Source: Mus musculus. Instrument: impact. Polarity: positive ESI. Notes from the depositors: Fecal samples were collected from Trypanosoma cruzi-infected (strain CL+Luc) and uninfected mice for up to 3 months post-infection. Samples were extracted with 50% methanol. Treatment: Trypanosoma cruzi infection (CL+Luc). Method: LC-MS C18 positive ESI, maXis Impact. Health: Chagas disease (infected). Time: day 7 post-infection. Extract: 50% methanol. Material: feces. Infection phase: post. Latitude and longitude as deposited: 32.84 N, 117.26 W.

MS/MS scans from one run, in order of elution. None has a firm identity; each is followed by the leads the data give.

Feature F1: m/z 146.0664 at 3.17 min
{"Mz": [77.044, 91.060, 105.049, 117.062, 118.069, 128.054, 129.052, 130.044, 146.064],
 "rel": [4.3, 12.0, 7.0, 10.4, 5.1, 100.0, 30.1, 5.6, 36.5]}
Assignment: Ion C6H12NOS+, likely [M+H]+ of C6H11NOS; structure open.
Peaks: m/z 146.064 C6H12NOS+ (precursor); m/z 128.054 C6H10NS+ (H2O lost); m/z 118.069 C5H12NS+ (CO lost); m/z 91.060 C4H11S+ (C2HNO lost)

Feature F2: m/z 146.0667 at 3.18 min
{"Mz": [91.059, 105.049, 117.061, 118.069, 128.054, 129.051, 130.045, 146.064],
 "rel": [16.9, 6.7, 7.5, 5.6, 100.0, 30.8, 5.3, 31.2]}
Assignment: Ion C6H12NOS+, likely [M+H]+ of C6H11NOS; structure open.
Peaks: m/z 146.064 C6H12NOS+ (precursor); m/z 128.054 C6H10NS+ (H2O lost); m/z 118.069 C5H12NS+ (CO lost); m/z 91.059 C4H11S+ (C2HNO lost)

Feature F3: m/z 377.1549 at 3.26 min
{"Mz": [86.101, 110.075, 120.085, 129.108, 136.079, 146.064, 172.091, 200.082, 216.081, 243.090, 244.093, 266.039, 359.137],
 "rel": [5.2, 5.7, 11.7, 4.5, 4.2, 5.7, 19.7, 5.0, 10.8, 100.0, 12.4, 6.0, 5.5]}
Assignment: Ranked ion formulas (unconfirmed): C19H25N2O4S+ (score 0.36, explains 74%).

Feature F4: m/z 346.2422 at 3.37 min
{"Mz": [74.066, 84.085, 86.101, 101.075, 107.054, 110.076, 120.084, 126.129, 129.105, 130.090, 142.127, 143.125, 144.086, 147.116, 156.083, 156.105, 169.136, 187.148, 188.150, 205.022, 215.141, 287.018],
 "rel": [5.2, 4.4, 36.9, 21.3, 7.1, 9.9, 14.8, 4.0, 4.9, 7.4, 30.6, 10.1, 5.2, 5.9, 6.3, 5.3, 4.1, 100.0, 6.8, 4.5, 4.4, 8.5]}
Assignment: Best ion formula, uncertain: C21H32NO3+. This scan alone may not settle the call. Much of the strong signal is not assigned to this ion.

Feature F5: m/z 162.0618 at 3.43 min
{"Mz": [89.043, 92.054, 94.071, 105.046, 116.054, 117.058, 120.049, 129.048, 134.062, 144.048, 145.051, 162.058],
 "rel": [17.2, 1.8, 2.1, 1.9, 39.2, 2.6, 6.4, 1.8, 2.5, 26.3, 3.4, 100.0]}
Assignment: Ion C6H12NO2S+, likely [M+H]+ of C6H11NO2S; structure open.
Peaks: m/z 162.058 C6H12NO2S+ (precursor); m/z 144.048 C6H10NOS+ (H2O lost); m/z 120.049 C4H10NOS+ (C2H2O lost); m/z 116.054 C5H10NS+ (CH2O2 lost); m/z 92.054 C3H10NS+ (C3H2O2 lost); m/z 89.043 C4H9S+ (C2H3NO2 lost)

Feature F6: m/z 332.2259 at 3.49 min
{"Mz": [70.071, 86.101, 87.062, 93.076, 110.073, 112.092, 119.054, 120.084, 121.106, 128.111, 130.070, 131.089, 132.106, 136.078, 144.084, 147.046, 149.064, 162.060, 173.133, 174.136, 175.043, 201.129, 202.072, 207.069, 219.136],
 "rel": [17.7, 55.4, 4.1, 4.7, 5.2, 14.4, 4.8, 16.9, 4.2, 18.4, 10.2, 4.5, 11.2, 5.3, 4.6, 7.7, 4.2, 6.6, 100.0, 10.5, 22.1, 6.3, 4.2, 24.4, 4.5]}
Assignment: Best ion formula, uncertain: C20H30NO3+. The call may need more than this one scan. Much of the strong signal is not assigned to this ion.

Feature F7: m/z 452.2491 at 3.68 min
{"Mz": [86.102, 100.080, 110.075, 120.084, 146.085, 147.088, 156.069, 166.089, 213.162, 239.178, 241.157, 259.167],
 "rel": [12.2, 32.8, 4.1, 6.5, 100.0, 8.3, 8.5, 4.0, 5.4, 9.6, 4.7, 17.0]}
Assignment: Best ion formula, uncertain: C20H38NO10+. The call may need more than this one scan. Much of the strong signal is not assigned to this ion.

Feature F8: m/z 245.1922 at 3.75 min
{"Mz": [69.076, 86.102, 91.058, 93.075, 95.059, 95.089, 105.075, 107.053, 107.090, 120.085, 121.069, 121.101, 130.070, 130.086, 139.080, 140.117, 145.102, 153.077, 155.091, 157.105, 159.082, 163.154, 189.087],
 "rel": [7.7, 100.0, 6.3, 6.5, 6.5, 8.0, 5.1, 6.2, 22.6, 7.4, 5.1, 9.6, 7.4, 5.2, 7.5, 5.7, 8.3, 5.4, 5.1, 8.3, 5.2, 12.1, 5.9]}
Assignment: Best ion formula, uncertain: C17H25O+. Possibly formed in the source. Much of the strong signal is not assigned to this ion.

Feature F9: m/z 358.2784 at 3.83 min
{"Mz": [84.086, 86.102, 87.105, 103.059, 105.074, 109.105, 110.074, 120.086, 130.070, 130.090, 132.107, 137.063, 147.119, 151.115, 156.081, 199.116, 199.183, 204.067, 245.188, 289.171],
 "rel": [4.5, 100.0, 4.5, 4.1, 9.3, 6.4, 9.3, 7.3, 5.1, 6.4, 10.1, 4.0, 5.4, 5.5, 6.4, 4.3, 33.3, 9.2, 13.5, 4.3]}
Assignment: Best ion formula, uncertain: C20H40NO2S+. The call may need more than this one scan. Much of the strong signal is not assigned to this ion.

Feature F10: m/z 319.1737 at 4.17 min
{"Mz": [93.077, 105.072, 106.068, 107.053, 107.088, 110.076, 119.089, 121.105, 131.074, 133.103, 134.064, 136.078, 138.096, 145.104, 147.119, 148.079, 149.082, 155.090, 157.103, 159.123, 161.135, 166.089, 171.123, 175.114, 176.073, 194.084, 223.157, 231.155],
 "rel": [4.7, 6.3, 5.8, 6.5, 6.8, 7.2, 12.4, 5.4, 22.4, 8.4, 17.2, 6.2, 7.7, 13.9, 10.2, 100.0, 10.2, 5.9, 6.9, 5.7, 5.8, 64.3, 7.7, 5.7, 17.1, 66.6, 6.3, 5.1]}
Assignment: Unassigned.

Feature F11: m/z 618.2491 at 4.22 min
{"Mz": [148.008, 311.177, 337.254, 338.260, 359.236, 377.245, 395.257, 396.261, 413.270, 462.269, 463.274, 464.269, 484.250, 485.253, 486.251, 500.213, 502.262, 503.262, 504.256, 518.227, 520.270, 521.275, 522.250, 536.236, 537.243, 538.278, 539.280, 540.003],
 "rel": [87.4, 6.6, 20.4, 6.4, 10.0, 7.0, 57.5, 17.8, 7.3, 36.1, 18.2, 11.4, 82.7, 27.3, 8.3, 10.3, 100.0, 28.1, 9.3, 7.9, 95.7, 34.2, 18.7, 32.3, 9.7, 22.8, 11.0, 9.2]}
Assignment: Best ion formula, uncertain: C26H46NNaO10PS+.
Chance of each structure for C26H46NO10PS [M+Na]+: CC(CCC(=O)NCCS(=O)(=O)O)C1CCC2C3C(O)CC4CC(OP(=O)(O)O)CCC4(C)C3CC(O)C12C: 15%; something else: 85%
Peaks: m/z 148.008 C4H6NO3S+

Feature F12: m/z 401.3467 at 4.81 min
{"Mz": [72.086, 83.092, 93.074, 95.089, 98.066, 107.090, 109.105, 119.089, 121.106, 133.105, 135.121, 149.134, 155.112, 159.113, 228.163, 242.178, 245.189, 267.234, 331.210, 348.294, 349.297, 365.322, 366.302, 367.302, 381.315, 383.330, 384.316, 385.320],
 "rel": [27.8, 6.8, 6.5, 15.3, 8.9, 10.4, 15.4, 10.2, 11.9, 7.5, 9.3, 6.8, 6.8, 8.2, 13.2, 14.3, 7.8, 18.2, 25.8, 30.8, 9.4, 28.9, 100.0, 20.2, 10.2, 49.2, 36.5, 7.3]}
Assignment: No annotation.

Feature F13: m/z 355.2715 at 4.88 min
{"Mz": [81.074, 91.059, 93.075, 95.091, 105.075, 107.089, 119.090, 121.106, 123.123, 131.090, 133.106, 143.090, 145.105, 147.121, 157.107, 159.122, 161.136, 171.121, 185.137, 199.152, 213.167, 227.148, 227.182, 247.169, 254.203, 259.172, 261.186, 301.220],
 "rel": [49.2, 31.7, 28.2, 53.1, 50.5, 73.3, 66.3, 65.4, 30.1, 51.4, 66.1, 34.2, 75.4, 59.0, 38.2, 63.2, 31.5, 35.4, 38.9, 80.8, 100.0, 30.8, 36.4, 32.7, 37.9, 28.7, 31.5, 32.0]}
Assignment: Ranked ion formulas (unconfirmed): C21H39O2S+ (score 0.16, explains 71%).

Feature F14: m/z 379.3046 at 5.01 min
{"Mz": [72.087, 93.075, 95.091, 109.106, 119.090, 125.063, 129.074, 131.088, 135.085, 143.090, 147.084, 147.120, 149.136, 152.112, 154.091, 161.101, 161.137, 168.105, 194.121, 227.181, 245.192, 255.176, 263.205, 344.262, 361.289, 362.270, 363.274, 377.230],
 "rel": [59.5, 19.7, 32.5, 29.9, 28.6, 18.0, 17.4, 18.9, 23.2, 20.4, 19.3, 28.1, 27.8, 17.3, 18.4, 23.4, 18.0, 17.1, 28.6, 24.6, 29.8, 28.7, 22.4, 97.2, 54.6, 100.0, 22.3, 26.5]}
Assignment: Not annotated.

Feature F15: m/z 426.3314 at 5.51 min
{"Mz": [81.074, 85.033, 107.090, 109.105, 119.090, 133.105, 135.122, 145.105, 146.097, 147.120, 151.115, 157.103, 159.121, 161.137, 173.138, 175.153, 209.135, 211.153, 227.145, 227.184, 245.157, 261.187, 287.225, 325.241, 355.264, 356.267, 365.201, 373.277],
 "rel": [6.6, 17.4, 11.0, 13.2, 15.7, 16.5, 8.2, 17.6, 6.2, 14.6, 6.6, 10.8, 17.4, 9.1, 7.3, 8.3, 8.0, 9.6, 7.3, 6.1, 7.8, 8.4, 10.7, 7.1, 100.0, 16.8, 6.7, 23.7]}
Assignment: No annotation.

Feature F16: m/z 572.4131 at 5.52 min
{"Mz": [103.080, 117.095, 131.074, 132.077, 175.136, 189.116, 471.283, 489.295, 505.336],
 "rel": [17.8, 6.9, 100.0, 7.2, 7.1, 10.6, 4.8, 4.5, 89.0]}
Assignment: Best ion formula, uncertain: C31H58NO8+. The call may need more than this one scan.

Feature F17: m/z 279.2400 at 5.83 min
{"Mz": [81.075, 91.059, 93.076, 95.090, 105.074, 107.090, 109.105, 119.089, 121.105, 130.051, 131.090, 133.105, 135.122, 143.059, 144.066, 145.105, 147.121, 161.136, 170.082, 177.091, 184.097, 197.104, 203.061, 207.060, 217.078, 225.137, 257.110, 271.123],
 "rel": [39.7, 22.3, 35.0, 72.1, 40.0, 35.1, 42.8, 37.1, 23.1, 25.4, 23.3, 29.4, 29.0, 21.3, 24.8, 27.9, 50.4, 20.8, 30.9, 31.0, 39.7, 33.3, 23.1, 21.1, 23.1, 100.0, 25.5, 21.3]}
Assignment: No confident match or formula.

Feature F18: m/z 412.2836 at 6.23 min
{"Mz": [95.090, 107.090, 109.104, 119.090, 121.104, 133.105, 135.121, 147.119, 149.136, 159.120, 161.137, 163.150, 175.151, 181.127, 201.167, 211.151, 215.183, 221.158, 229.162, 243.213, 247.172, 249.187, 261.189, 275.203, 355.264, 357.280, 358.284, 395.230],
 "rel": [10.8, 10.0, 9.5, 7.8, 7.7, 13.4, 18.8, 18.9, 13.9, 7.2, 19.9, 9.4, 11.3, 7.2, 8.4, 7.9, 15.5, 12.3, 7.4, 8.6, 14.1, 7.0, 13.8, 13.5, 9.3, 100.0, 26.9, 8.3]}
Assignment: Best ion formula, uncertain: C26H38NO3+. The call may need more than this one scan.

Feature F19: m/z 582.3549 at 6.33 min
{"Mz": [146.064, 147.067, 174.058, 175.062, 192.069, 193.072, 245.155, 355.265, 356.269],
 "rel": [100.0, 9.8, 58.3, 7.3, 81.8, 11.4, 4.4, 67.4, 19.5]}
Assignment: Best ion formula, uncertain: C30H50N3O6S+. What was isolated is the M+2 isotope of that ion.
